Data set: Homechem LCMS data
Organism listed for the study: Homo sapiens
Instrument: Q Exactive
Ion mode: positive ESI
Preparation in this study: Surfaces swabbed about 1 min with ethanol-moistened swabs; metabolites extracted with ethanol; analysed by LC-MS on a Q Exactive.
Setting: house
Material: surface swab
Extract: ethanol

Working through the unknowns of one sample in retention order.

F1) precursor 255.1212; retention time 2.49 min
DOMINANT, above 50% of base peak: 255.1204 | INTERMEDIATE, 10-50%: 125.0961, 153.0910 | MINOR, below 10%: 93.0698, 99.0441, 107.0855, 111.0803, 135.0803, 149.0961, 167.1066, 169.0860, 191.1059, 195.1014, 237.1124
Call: Formula candidates: C11H20NaO5+ 0.12. Mass differences fit CH2O2 + H2O to 191.1059. Low-mass fragments fit 149.0961 C10H13O+, 111.0803 C7H11O+, 107.0855 C8H11+, 99.0441 C5H7O2+, 93.0698 C7H9+.

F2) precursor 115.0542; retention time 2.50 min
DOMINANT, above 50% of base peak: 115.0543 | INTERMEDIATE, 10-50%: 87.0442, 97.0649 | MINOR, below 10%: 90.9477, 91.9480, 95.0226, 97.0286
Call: Unknown.

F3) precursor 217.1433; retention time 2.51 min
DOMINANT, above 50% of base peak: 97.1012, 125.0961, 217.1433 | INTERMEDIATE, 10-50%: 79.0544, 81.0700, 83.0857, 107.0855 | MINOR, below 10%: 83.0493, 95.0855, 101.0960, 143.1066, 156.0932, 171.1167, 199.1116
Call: Tentatively the lipid MG 8:0;O (C11H22O5, [M+H-H2O]+).
Peak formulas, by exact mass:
- 79.0544: C6H7+ (loss of C5H14O4)
- 81.0700: C6H9+ (loss of C5H12O4)
- 83.0493: C5H7O+ (loss of C6H14O3)
- 83.0857: C6H11+ (loss of C5H10O4)
- 97.1012: C7H13+ (loss of C4H8O4)
- 107.0855: C8H11+ (loss of C3H10O4)
- 143.1066: C8H15O2+ (loss of C3H6O2)
- 217.1433: C11H21O4+ precursor

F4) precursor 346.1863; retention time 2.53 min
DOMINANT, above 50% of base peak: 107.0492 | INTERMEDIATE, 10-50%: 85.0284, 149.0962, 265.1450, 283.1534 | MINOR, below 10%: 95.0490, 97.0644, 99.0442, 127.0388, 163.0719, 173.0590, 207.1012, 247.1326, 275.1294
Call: Tentatively Rhododendrin, CC(CCc1ccc(O)cc1)OC1OC(CO)C(O)C(O)C1O or a related isomer (C16H24O7, [M+NH4]+).
Peak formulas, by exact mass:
- 85.0284: C4H5O2+
- 95.0490: C6H7O+
- 97.0644: C6H9O+
- 99.0442: C5H7O2+
- 107.0492: C7H7O+
- 127.0388: C6H7O3+
- 149.0962: C10H13O+ (loss of C6H15NO6)
- 173.0590: C11H9O2+ (loss of C5H19NO5)
- 247.1326: C15H19O3+ (loss of CH9NO4)
- 283.1534: C15H23O5+ (loss of CH5NO2)
Possible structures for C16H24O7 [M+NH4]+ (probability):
- 0.54 Rhododendrin, CC(CCc1ccc(O)cc1)OC1OC(CO)C(O)C(O)C1O
- 0.12 CC(O)CCc1ccc(OC2OC(CO)C(O)C(O)C2O)cc1
- 0.34 not listed

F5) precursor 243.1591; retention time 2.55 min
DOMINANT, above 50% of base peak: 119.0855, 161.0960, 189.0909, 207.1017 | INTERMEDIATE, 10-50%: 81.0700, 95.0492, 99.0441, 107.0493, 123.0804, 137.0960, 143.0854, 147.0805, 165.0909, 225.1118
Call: Ion C13H23O4+, likely [M+H]+ of C13H22O4; structure open.
Peak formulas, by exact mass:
- 81.0700: C6H9+ (loss of C7H14O4)
- 95.0492: C6H7O+ (loss of C7H16O3)
- 99.0441: C5H7O2+ (loss of C8H16O2)
- 107.0493: C7H7O+ (loss of C6H16O3)
- 119.0855: C9H11+ (loss of C4H12O4)
- 137.0960: C9H13O+ (loss of C4H10O3)
- 143.0854: C11H11+ (loss of C2H12O4)
- 147.0805: C10H11O+ (loss of C3H12O3)
- 161.0960: C11H13O+ (loss of C2H10O3)
- 165.0909: C10H13O2+ (loss of C3H10O2)

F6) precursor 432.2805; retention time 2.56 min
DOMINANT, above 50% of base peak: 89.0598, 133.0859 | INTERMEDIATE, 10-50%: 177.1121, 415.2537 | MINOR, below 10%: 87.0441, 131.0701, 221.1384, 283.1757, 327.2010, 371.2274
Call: [M+NH4]+ of C18H38O10, probably Nonaethylene glycol, OCCOCCOCCOCCOCCOCCOCCOCCOCCO.
Peak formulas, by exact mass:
- 87.0441: C4H7O2+
- 89.0598: C4H9O2+
- 133.0859: C6H13O3+
- 177.1121: C8H17O4+
- 415.2537: C18H39O10+ (loss of NH3)
Possible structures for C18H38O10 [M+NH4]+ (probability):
- 0.88 Nonaethylene glycol, OCCOCCOCCOCCOCCOCCOCCOCCOCCO
- 0.12 not listed

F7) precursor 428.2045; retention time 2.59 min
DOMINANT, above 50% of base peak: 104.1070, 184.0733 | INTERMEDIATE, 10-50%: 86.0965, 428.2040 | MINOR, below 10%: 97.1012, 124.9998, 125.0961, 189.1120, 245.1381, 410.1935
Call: Probably LPC 9:1;O2, C17H34NO9P, as [M+H]+.
Peak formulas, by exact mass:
- 86.0965: C5H12N+
- 104.1070: C5H14NO+
- 124.9998: C2H6O4P+
- 184.0733: C5H15NO4P+
- 410.1935: C17H33NO8P+ (loss of H2O)
- 428.2040: C17H35NO9P+ precursor

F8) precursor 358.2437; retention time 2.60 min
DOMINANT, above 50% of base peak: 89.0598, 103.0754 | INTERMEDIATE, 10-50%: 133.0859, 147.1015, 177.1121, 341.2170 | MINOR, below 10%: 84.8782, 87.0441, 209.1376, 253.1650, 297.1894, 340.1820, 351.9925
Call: [M+NH4]+ of C15H32O8, probably COCCOCCOCCOCCOCCOCCOCCO.
Peak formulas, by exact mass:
- 89.0598: C4H9O2+
- 103.0754: C5H11O2+
- 133.0859: C6H13O3+
- 147.1015: C7H15O3+
- 177.1121: C8H17O4+ (loss of C7H19NO4)
- 341.2170: C15H33O8+ (loss of NH3)
Possible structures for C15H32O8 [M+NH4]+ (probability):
- 0.76 COCCOCCOCCOCCOCCOCCOCCO
- 0.24 not listed

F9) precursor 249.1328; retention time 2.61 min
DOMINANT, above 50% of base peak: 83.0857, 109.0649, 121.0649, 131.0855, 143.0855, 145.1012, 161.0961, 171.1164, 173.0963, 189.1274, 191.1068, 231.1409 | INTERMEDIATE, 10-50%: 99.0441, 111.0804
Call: Best ion formula, uncertain: C11H21O6+. A better scan would help confirm this.

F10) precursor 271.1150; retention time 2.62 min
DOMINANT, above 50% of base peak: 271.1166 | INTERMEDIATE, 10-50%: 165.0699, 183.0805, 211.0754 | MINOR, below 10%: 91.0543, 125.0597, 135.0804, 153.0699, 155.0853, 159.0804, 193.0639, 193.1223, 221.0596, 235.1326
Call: Best ion formula, uncertain: C11H20NaO6+. This ion alone may not settle the call.

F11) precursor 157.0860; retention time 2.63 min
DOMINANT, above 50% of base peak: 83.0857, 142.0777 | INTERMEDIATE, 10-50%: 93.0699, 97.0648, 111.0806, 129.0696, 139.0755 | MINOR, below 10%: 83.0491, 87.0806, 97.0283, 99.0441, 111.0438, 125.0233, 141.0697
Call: Ion C8H13O3+, likely [M+H]+ of C8H12O3; structure open.
Peak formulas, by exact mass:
- 83.0491: C5H7O+ (loss of C3H6O2)
- 83.0857: C6H11+ (loss of C2H2O3)
- 87.0806: C5H11O+ (loss of C3H2O2)
- 93.0699: C7H9+ (loss of CH2O2 + H2O)
- 97.0283: C5H5O2+ (loss of C3H8O)
- 97.0648: C6H9O+ (loss of C2H4O2)
- 99.0441: C5H7O2+ (loss of C3H6O)
- 111.0438: C6H7O2+ (loss of C2H6O)
- 111.0806: C7H11O+ (loss of CH2O2)
- 139.0755: C8H11O2+ (loss of H2O)

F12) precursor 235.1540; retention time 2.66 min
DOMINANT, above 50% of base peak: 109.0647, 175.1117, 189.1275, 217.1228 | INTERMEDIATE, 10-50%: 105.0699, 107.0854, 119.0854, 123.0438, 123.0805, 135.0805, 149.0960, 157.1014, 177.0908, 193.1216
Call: The ion is C11H23O5+. A better scan would help confirm this.
Peak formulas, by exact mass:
- 105.0699: C8H9+ (loss of C3H14O5)
- 107.0854: C8H11+ (loss of C3H12O5)
- 109.0647: C7H9O+ (loss of C4H14O4)
- 119.0854: C9H11+ (loss of C2H12O5)
- 123.0438: C7H7O2+ (loss of C4H16O3)
- 149.0960: C10H13O+ (loss of CH10O4)

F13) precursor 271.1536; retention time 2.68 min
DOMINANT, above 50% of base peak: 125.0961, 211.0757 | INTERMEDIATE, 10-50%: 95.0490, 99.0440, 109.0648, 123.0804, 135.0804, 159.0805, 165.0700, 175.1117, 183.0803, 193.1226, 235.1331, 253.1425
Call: Ion C14H23O5+, likely [M+H]+ of C14H22O5; structure open.
Peak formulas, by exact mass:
- 95.0490: C6H7O+ (loss of C8H16O4)
- 99.0440: C5H7O2+ (loss of C9H16O3)
- 109.0648: C7H9O+ (loss of C7H14O4)
- 159.0805: C11H11O+ (loss of C3H12O4)
- 175.1117: C12H15O+ (loss of C2H8O4)
- 183.0803: C13H11O+ (loss of CH12O4)
- 193.1226: C12H17O2+ (loss of C2H6O3)
- 235.1331: C14H19O3+ (loss of 2 H2O)
- 253.1425: C14H21O4+ (loss of H2O)

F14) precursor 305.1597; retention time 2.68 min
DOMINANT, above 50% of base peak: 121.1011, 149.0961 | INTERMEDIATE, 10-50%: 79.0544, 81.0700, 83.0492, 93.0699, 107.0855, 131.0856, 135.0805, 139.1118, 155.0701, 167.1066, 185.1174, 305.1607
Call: Ion C14H25O7+, likely [M+H]+ of C14H24O7; structure open.
Peak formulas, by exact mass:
- 79.0544: C6H7+
- 81.0700: C6H9+
- 83.0492: C5H7O+
- 93.0699: C7H9+
- 107.0855: C8H11+ (loss of C6H14O7)
- 131.0856: C10H11+ (loss of C4H14O7)
- 139.1118: C9H15O+ (loss of C5H10O6)
- 149.0961: C10H13O+ (loss of C4H12O6)
- 155.0701: C8H11O3+ (loss of C6H14O4)
- 167.1066: C10H15O2+ (loss of C4H10O5)
- 185.1174: C10H17O3+ (loss of C4H8O4)
- 305.1607: C14H25O7+ precursor

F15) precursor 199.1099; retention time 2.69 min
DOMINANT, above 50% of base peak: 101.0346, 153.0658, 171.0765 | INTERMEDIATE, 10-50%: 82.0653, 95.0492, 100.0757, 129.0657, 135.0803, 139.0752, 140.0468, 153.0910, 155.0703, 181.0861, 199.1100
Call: Low-mass fragments fit 95.0492 C6H7O+, 82.0653 C5H8N+.

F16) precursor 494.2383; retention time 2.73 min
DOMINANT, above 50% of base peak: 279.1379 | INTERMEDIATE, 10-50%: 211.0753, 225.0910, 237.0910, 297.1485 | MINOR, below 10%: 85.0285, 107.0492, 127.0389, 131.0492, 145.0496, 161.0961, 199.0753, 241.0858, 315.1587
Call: Ion C25H36NO9+, likely [M+NH4]+ of C25H32O9; structure open. Some main peaks are unassigned, so the spectrum may be mixed.

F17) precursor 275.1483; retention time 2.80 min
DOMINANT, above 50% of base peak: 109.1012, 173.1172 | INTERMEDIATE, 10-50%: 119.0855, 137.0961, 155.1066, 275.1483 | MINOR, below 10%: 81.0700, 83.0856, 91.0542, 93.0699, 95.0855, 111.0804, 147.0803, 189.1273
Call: Best ion formula, uncertain: C13H23O6+.
Peak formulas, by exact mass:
- 81.0700: C6H9+ (loss of C7H14O6)
- 83.0856: C6H11+ (loss of C7H12O6)
- 91.0542: C7H7+ (loss of C6H16O6)
- 93.0699: C7H9+ (loss of C6H14O6)
- 95.0855: C7H11+ (loss of C6H12O6)
- 109.1012: C8H13+ (loss of C5H10O6)
- 111.0804: C7H11O+ (loss of C6H12O5)
- 119.0855: C9H11+ (loss of C4H12O6)
- 137.0961: C9H13O+ (loss of C4H10O5)
- 155.1066: C9H15O2+ (loss of C4H8O4)
- 173.1172: C9H17O3+ (loss of C4H6O3)
- 275.1483: C13H23O6+ precursor

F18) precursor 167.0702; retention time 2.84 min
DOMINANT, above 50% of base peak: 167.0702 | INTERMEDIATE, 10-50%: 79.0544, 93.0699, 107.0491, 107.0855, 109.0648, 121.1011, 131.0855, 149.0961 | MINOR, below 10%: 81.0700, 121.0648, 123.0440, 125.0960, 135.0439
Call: Ion C9H11O3+, likely [M+H]+ of C9H10O3; structure open.
Peak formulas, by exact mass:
- 79.0544: C6H7+ (loss of C3H4O3)
- 81.0700: C6H9+ (loss of C3H2O3)
- 93.0699: C7H9+ (loss of C2H2O3)
- 107.0491: C7H7O+ (loss of C2H4O2)
- 109.0648: C7H9O+ (loss of C2H2O2)
- 121.0648: C8H9O+ (loss of CH2O2)
- 123.0440: C7H7O2+ (loss of C2H4O)
- 135.0439: C8H7O2+ (loss of CH4O)
- 167.0702: C9H11O3+ precursor

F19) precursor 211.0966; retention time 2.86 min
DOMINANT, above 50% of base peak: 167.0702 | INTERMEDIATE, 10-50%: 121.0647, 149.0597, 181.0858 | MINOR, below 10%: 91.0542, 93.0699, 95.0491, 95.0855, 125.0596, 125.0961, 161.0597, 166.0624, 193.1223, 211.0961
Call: The ion is C11H15O4+. A better scan would help confirm this.
Peak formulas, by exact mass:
- 91.0542: C7H7+ (loss of C4H8O4)
- 93.0699: C7H9+ (loss of C4H6O4)
- 95.0491: C6H7O+ (loss of C5H8O3)
- 95.0855: C7H11+ (loss of C4H4O4)
- 121.0647: C8H9O+ (loss of C3H6O3)
- 125.0596: C7H9O2+ (loss of C4H6O2)
- 149.0597: C9H9O2+ (loss of C2H6O2)
- 161.0597: C10H9O2+ (loss of CH6O2)
- 167.0702: C9H11O3+ (loss of C2H4O)
- 181.0858: C10H13O3+ (loss of CH2O)
- 211.0961: C11H15O4+ precursor

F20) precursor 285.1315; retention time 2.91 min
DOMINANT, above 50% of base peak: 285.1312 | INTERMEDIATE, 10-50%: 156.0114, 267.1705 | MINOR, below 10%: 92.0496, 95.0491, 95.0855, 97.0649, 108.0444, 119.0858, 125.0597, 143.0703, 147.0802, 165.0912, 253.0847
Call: Best ion formula, uncertain: C12H22NaO6+. This ion alone may not settle the call.

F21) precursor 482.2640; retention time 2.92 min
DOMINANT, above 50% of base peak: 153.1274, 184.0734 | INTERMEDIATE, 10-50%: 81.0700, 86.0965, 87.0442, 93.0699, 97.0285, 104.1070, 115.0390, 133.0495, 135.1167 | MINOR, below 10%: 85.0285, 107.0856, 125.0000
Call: Formula candidates: C27H36N3O5+ 0.09. Low-mass fragments fit 153.1274 C10H17O+, 135.1167 C10H15+, 133.0495 C5H9O4+, 115.0390 C5H7O3+, 107.0856 C8H11+, 104.1070 C5H14NO+, 97.0285 C5H5O2+, 93.0699 C7H9+, 87.0442 C4H7O2+, 86.0965 C5H12N+, 85.0285 C4H5O2+, 81.0700 C6H9+. Often a marker: 104.1070 (choline); isomers are possible.

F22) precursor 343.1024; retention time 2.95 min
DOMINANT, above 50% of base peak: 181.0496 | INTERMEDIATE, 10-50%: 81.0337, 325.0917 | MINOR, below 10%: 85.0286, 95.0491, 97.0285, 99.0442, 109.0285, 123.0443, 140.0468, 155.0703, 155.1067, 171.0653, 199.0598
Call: Tentatively COc1cc(C(=O)OCC2OC(O)C(O)C(O)C2O)cc(OC)c1O or a related isomer (C15H20O10, [M+H-H2O]+). Likely class: Tannins.
Peak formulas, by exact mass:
- 81.0337: C5H5O+
- 109.0285: C6H5O2+
- 155.0703: C8H11O3+ (loss of C7H8O6)
- 181.0496: C9H9O4+ (loss of C6H10O5)
- 325.0917: C15H17O8+ (loss of H2O)
Possible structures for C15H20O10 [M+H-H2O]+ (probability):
- 0.59 COc1cc(C(=O)OCC2OC(O)C(O)C(O)C2O)cc(OC)c1O
- 0.05 Benzoic acid + 1O, 2MeO, O-Hex, COc1cc(C(=O)OC2OC(CO)C(O)C(O)C2O)cc(OC)c1O
- 0.36 not listed

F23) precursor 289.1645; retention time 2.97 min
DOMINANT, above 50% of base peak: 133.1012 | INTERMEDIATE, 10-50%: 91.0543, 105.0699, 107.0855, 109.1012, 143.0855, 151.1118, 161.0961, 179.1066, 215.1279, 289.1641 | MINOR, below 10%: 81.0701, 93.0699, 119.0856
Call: Tentatively the lipid MG 11:2;O2 (C14H24O6, [M+H]+).
Peak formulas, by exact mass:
- 81.0701: C6H9+
- 91.0543: C7H7+ (loss of C7H18O6)
- 93.0699: C7H9+ (loss of C7H16O6)
- 105.0699: C8H9+ (loss of C6H16O6)
- 107.0855: C8H11+ (loss of C6H14O6)
- 109.1012: C8H13+ (loss of C6H12O6)
- 119.0856: C9H11+ (loss of C5H14O6)
- 133.1012: C10H13+ (loss of C4H12O6)
- 143.0855: C11H11+ (loss of C3H14O6)
- 151.1118: C10H15O+ (loss of C4H10O5)
- 161.0961: C11H13O+ (loss of C3H12O5)
- 179.1066: C11H15O2+ (loss of C3H10O4)
- 215.1279: C11H19O4+ (loss of C3H6O2)
- 289.1641: C14H25O6+ precursor

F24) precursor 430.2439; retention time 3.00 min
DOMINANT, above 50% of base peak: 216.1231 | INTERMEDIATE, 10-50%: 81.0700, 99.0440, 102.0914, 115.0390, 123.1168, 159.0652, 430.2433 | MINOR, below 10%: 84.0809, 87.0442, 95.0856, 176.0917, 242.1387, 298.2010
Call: [M+H]+ of C21H35NO8, probably COC(=O)CCC(=O)OCCN1C(C)(C)CC(OC(=O)CCC(=O)OC)CC1(C)C.
Peak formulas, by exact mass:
- 81.0700: C6H9+
- 84.0809: C5H10N+ tetrahydropyridinium (piperidine type)
- 99.0440: C5H7O2+
- 102.0914: C5H12NO+
- 115.0390: C5H7O3+
- 123.1168: C9H15+
- 159.0652: C7H11O4+
- 176.0917: C7H14NO4+
- 216.1231: C10H18NO4+
- 242.1387: C12H20NO4+ (loss of C9H16O4)
- 430.2433: C21H36NO8+ precursor
Possible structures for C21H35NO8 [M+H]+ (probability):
- 0.78 COC(=O)CCC(=O)OCCN1C(C)(C)CC(OC(=O)CCC(=O)OC)CC1(C)C
- 0.22 not listed

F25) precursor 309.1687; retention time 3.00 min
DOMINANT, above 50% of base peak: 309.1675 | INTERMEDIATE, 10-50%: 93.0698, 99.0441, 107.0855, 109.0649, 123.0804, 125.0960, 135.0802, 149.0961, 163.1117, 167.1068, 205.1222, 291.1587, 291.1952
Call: Best ion formula, uncertain: C15H26NaO5+.
Peak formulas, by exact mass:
- 93.0698: C7H9+
- 99.0441: C5H7O2+
- 107.0855: C8H11+
- 109.0649: C7H9O+
- 149.0961: C10H13O+ (loss of C5H13NaO4)
- 163.1117: C11H15O+ (loss of C4H11NaO4)
- 167.1068: C10H15O2+ (loss of C5H11NaO3)
- 205.1222: C13H17O2+ (loss of C2H9NaO3)
- 309.1675: C15H26NaO5+ precursor

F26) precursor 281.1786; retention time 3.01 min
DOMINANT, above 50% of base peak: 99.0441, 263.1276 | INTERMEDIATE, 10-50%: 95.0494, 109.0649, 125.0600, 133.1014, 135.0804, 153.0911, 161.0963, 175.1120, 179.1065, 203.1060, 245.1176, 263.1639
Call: Best ion formula, uncertain: C12H26NO6+. The selected precursor is its M+1 isotope peak.

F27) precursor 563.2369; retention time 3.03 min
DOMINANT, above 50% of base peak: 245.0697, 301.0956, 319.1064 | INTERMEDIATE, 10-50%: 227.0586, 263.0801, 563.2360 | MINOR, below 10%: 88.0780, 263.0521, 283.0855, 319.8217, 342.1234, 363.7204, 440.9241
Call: Formula candidates: C27H41NaO9P+ 0.13.

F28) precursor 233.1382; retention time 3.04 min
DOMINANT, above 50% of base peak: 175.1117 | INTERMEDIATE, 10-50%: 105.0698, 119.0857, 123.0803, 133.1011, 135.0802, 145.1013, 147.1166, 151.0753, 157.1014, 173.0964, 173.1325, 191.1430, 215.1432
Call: The ion is C11H21O5+. This ion alone may not settle the call.

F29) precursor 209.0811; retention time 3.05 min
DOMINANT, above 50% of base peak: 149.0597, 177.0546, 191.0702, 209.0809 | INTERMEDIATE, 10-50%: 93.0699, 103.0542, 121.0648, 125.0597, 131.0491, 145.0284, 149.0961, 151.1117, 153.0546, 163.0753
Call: Tentatively Sinapaldehyde, COc1cc(C=CC=O)cc(OC)c1O (C11H12O4, [M+H]+).
Peak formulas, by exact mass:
- 93.0699: C7H9+ (loss of C4H4O4)
- 103.0542: C8H7+ (loss of C3H6O4)
- 121.0648: C8H9O+ (loss of C3H4O3)
- 125.0597: C7H9O2+ (loss of C4H4O2)
- 131.0491: C9H7O+ (loss of C2H6O3)
- 145.0284: C9H5O2+ (loss of C2H8O2)
- 149.0597: C9H9O2+ (loss of C2H4O2)
- 153.0546: C8H9O3+ (loss of C3H4O)
- 163.0753: C10H11O2+ (loss of CH2O2)
- 177.0546: C10H9O3+ (loss of CH4O)
- 191.0702: C11H11O3+ (loss of H2O)
- 209.0809: C11H13O4+ precursor
Possible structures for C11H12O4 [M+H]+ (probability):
- 0.64 Sinapaldehyde, COc1cc(C=CC=O)cc(OC)c1O
- 0.05 6,8-dimethoxy-2H-chromen-7-ol, COc1cc2c(c(OC)c1O)OCC=C2
- 0.03 C=CCC1=CC(=O)C(OC)=C(OC)C1=O (in silico)
- 0.28 not listed
